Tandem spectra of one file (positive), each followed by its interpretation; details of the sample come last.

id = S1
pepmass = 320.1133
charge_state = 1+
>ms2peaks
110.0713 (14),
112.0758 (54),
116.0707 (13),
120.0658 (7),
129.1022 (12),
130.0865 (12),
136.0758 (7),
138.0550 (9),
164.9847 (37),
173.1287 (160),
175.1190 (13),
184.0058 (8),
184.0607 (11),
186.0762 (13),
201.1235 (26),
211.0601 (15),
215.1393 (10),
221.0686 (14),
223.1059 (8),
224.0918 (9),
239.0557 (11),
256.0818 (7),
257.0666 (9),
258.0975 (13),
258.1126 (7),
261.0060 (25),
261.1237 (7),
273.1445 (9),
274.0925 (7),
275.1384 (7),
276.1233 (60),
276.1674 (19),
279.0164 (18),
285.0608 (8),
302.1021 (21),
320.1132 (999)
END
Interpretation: Mass differences fit H2O to 302.1021, CO2 to 276.1233. Low-mass fragments fit 173.1287 C8H17N2O2+, 138.0550 C7H8NO2+, 130.0865 C6H12NO2+, 129.1022 C6H13N2O+, 116.0707 C5H10NO2+, 112.0758 C6H10NO+, 110.0713 C5H8N3+. RT = 0.7 min

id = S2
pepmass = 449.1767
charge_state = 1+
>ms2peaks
110.0601 (114) = C6H8NO+,
111.0444 (164) = C6H7O2+,
128.0708 (399) = C6H10NO2+,
130.0864 (110) = C6H12NO2+,
142.0864 (196) = C7H12NO2+,
150.0917 (114) = C9H12NO+,
164.1072 (417) = C10H14NO+,
168.1021 (115) = C9H14NO2+,
180.1022 (763) = C10H14NO2+,
182.0814 (109) = C9H12NO3+,
182.1178 (644) = C10H16NO2+,
194.1179 (193) = C11H16NO2+,
197.1285 (117) = C10H17N2O2+,
209.0923 (134) = C10H13N2O3+,
212.1286 (173) = C11H18NO3+,
224.0920 (320) = C11H14NO4+,
226.1075 (130) = C11H16NO4+,
227.1393 (109) = C11H19N2O3+,
243.1344 (287) = C11H19N2O4+,
259.1443 (119) = C15H19N2O2+,
268.1406 (205),
274.1288 (268) = C12H20NO6+,
277.1555 (210) = C15H21N2O3+,
286.1514 (999),
287.1243 (223) = C12H19N2O6+,
289.1554 (135) = C16H21N2O3+,
299.1243 (171) = C13H19N2O6+,
307.1653 (114) = C16H23N2O4+,
321.1443 (250) = C16H21N2O5+,
330.2142 (543),
364.1870 (240),
365.1352 (633) = C17H21N2O7+ (loss of CH8O4),
377.1350 (141) = C18H21N2O7+ (loss of H8O4),
387.1737 (130),
413.1564 (339) = C18H25N2O9+ (loss of 2 H2O),
431.1666 (651) = C18H27N2O10+ (loss of H2O)
END
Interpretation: C18H29N2O11+; most likely C18H28N2O11 as [M+H]+. No structure assigned. (p = 0.88). RT = 0.8 min

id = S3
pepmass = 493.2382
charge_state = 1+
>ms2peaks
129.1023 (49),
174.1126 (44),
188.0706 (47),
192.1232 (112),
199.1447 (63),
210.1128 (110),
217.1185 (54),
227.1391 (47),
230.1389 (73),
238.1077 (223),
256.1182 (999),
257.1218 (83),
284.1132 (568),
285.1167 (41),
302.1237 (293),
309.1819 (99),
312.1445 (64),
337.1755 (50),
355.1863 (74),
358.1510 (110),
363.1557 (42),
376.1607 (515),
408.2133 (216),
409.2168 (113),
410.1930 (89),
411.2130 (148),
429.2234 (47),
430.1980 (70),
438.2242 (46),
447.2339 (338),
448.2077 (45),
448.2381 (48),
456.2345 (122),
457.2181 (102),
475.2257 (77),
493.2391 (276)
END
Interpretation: Mass differences fit 2 H2O to 457.2181, CH2O2 to 447.2339. RT = 1.1 min

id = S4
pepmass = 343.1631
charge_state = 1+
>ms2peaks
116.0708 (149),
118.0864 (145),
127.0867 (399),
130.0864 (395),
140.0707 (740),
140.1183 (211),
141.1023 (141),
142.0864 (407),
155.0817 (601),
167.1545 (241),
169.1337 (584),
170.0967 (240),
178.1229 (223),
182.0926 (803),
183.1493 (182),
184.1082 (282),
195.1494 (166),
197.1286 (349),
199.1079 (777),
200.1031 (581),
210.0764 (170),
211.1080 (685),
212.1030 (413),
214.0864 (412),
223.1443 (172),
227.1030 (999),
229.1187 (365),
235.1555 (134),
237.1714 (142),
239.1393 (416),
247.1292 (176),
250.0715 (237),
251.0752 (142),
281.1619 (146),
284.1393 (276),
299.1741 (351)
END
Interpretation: Mass differences fit CO2 to 299.1741. Low-mass fragments fit 170.0967 C12H12N+, 169.1337 C9H17N2O+, 167.1545 C10H19N2+, 155.0817 C7H11N2O2+, 142.0864 C7H12NO2+, 141.1023 C7H13N2O+, 140.1183 C7H14N3+, 140.0707 C7H10NO2+, 130.0864 C6H12NO2+, 127.0867 C6H11N2O+, 118.0864 C5H12NO2+, 116.0708 C5H10NO2+. RT = 1.2 min

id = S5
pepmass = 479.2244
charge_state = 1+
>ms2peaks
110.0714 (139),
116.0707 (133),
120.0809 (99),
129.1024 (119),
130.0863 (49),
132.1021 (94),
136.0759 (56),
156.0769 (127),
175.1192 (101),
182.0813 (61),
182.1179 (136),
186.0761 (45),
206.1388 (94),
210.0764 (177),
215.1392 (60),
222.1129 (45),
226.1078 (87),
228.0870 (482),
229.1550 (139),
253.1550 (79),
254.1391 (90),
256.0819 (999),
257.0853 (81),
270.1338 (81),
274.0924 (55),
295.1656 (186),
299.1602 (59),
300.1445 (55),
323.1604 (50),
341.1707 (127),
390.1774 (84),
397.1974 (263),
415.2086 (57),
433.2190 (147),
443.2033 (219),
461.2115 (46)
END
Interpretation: Mass differences fit 2 H2O to 443.2033, CH2O2 to 433.2190. Low-mass fragments fit 156.0769 C6H10N3O2+, 136.0759 C8H10NO+, 132.1021 C6H14NO2+, 129.1024 C6H13N2O+, 116.0707 C5H10NO2+, 110.0714 C5H8N3+. Formula candidates: C21H31N6O7+ (100% of fragment height). RT = 1.7 min

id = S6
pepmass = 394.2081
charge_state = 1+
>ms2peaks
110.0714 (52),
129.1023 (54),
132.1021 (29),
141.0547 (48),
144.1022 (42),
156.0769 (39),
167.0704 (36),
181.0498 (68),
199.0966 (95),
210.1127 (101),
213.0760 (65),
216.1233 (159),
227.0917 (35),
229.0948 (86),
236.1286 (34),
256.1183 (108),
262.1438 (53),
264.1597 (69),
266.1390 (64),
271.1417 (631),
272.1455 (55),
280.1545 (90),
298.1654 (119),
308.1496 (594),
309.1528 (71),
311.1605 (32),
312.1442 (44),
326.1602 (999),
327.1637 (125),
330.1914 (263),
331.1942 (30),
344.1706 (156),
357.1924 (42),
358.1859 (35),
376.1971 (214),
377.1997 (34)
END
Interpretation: Mass differences fit H2O to 376.1971, CH2O2 + H2O to 330.1914. Formula candidates: C17H32NO9+ (85% of fragment height). Top candidate: [M+H]+ of C17H31NO9. Under C17H32NO9+: fragment formulas: 376.1971 C17H30NO8+, 344.1706 C16H26NO7+, 330.1914 C16H28NO6+, 326.1602 C16H24NO6+, 312.1442 C15H22NO6+, 308.1496 C16H22NO5+, 298.1654 C15H24NO5+, 280.1545 C15H22NO4+, 266.1390 C14H20NO4+, 264.1597 C15H22NO3+, 262.1438 C15H20NO3+, 216.1233 C10H18NO4+, 213.0760 C10H13O5+, 210.1127 C11H16NO3+, 199.0966 C10H15O4+, 181.0498 C9H9O4+, 144.1022 C7H14NO2+, 141.0547 C7H9O3+. RT = 1.7 min

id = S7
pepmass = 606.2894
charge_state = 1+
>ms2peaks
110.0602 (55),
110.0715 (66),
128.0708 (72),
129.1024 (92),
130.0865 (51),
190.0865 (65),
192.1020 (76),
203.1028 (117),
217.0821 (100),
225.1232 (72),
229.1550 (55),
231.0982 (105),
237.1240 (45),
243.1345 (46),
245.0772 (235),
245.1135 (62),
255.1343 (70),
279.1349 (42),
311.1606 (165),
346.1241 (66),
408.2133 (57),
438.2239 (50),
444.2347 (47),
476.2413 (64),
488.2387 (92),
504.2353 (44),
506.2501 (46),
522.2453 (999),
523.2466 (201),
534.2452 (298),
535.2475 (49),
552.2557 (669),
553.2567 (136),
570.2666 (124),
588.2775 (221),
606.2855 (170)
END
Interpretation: Mass differences fit H2O to 588.2775. Low-mass fragments fit 130.0865 C6H12NO2+, 129.1024 C6H13N2O+, 128.0708 C6H10NO2+, 110.0715 C5H8N3+, 110.0602 C6H8NO+. RT = 1.8 min

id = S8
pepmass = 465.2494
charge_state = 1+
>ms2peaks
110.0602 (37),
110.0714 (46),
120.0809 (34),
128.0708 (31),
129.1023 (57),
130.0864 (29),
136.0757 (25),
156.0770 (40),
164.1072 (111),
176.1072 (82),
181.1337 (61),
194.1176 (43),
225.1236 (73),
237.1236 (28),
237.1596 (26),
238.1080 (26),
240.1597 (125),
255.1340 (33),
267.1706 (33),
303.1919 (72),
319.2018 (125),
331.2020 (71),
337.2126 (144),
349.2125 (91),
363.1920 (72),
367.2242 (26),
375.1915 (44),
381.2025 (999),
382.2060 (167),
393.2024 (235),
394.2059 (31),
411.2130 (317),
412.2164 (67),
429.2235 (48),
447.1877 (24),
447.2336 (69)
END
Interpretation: Low-mass fragments fit 164.1072 C10H14NO+, 129.1023 C6H13N2O+. RT = 2.0 min

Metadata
Sample origin: Bradyrhizobium sp. CF659
Acquired on: Q Exactive
Preparation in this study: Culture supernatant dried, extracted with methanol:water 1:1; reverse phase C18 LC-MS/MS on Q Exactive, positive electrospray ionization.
Sample metadata: material: culture supernatant; strain: Bradyrhizobium sp. CF659; method: C18 reverse phase, positive mode, Q Exactive; medium: R2A; extract: methanol-water (1:1)
Title: Populus trees 153 microbial isolates
